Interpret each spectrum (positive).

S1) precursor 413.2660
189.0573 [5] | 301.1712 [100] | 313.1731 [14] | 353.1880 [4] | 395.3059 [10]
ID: The ion is C24H38NaO4+. Another ion of the same compound would help confirm this. Retention 31.6 min.

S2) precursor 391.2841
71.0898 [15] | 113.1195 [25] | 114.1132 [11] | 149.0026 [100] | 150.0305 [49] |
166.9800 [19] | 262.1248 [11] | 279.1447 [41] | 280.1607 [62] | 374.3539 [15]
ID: Ion formula probably C24H39O4+. Much of the strong signal is not assigned to this ion. Retention 31.6 min.

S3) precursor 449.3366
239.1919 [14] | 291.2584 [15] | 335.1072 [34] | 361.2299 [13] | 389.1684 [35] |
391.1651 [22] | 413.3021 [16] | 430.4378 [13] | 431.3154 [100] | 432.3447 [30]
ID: Ion formula probably C26H45N2O4+. A better scan would help confirm this. Much of the strong signal is not assigned to this ion. Retention 31.7 min.

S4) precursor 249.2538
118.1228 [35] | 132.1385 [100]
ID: Fragments with one fitting formula: 132.1385 C7H18NO+, 118.1228 C6H16NO+. Retention 31.8 min.

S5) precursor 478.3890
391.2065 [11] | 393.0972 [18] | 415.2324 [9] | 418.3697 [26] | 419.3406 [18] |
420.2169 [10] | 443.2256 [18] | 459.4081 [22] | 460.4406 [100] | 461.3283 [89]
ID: Ion formula probably C29H52NO4+. Much of the strong signal is not assigned to this ion. Retention 31.9 min.

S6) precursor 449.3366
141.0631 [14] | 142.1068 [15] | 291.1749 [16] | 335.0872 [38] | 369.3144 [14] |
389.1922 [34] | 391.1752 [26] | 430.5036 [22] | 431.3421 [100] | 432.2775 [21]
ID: Ion formula probably C26H45N2O4+. A better scan would help confirm this. Much of the strong signal is not assigned to this ion. Retention 32.2 min.

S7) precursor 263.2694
104.9921 [6] | 132.1384 [100] C7H18NO+
ID: Ion formula probably C14H35N2O2+. Retention 32.2 min.

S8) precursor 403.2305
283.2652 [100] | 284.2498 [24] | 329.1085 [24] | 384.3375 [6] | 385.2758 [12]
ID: Ion formula probably C20H35O8+. A better scan would help confirm this. Retention 32.4 min.

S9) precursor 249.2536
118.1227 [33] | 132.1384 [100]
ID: Fragments with one fitting formula: 132.1384 C7H18NO+, 118.1227 C6H16NO+. Retention 32.5 min.

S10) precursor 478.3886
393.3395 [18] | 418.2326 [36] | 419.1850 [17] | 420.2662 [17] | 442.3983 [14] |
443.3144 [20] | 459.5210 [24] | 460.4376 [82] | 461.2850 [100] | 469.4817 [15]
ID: Ion formula probably C29H52NO4+. Much of the strong signal is not assigned to this ion. Retention 32.5 min.

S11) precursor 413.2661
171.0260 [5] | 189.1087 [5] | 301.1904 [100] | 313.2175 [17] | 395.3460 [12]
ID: The ion is C24H38NaO4+. Another ion of the same compound would help confirm this. Retention 32.6 min.

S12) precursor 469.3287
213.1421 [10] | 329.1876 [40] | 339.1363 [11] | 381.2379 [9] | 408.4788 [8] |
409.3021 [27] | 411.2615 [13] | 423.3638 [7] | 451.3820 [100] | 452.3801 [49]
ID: Ion formula probably C28H46NaO4+. Another ion of the same compound would help confirm this. Retention 32.7 min.

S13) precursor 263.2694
104.9923 [6] | 132.1384 [100] C7H18NO+
ID: Ion formula probably C14H35N2O2+. Retention 32.8 min.

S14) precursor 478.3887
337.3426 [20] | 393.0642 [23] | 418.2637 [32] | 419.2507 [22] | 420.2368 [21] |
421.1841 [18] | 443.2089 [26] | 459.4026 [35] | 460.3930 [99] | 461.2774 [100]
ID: Ion formula probably C29H52NO4+. Much of the strong signal is not assigned to this ion. Retention 32.8 min.

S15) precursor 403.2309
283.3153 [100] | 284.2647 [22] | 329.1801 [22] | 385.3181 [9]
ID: Ion formula probably C20H35O8+. A better scan would help confirm this. Much of the strong signal is not assigned to this ion. Retention 33.0 min.

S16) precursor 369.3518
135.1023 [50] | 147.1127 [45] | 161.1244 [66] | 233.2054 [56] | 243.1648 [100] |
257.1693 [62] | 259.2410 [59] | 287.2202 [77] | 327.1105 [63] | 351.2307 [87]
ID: The ion is C27H45+. A better scan would help confirm this. Much of the strong signal is not assigned to this ion. Retention 33.0 min.

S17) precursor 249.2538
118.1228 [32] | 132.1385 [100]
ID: Fragments with one fitting formula: 132.1385 C7H18NO+, 118.1228 C6H16NO+. Retention 33.1 min.

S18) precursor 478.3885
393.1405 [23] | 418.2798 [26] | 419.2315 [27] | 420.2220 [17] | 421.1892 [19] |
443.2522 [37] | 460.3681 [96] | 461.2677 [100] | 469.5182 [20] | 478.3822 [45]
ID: Ion formula probably C29H52NO4+. A better scan would help confirm this. Much of the strong signal is not assigned to this ion. Retention 33.3 min.

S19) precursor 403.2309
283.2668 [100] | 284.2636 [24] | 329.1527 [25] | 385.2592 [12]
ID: Ion formula probably C20H35O8+. A better scan would help confirm this. Much of the strong signal is not assigned to this ion. Retention 33.3 min.

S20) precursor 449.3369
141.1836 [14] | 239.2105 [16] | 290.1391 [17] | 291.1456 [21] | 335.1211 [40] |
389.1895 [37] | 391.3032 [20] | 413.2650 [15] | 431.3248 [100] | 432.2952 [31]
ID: Ion formula probably C26H45N2O4+. Retention 33.4 min.

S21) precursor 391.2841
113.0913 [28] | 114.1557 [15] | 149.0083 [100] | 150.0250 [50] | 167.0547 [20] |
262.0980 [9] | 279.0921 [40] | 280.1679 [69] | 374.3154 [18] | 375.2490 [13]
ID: Ion formula probably C24H39O4+. Much of the strong signal is not assigned to this ion. Retention 33.5 min.

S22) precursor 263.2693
104.9922 [7] | 132.1384 [100] C7H18NO+
ID: Ion formula probably C14H35N2O2+. Retention 33.7 min.

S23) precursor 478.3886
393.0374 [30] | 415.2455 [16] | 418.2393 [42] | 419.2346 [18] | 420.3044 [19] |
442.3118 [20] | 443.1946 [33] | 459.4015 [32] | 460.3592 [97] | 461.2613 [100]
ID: Ion formula probably C29H52NO4+. Much of the strong signal is not assigned to this ion. Retention 33.7 min.

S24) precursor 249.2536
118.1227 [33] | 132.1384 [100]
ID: Fragments with one fitting formula: 132.1384 C7H18NO+, 118.1227 C6H16NO+. Retention 33.7 min.

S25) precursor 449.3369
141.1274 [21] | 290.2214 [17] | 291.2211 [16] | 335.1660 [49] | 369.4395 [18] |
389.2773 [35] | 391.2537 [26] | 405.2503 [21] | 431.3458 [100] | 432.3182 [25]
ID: Ion formula probably C26H45N2O4+. A better scan would help confirm this. Much of the strong signal is not assigned to this ion. Retention 34.1 min.

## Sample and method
MS platform: LTQ Velos ETD
Run type: pooled QC
Method: LC-MS/MS lipidomics positive mode
Title: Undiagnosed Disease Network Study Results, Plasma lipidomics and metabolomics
